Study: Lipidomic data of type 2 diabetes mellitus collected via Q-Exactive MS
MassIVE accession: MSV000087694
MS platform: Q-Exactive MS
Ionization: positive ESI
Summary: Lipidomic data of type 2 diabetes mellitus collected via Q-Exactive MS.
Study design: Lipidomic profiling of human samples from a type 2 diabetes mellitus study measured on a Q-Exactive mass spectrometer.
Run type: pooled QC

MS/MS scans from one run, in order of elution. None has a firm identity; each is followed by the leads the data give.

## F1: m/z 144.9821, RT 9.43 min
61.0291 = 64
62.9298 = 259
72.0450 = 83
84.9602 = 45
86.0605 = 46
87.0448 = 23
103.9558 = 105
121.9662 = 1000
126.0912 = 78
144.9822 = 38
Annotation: Reads as inorganic or metal-containing ion. Confidence 0.80.

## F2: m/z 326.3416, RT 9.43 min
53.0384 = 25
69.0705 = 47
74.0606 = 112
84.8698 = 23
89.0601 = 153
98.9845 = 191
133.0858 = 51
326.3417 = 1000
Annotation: Ion formula C21H44NO+; adduct and structure open. This scan alone may not settle the call.

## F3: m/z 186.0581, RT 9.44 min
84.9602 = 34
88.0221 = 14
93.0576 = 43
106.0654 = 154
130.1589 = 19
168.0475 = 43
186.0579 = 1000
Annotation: Best ion formula, uncertain: C8H12NO2S+. Confidence 0.62.
Peaks:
88.0221: C3H6NS+
93.0576: C6H7N+•
106.0654: C7H8N+
168.0475: C8H10NOS+
186.0579: precursor
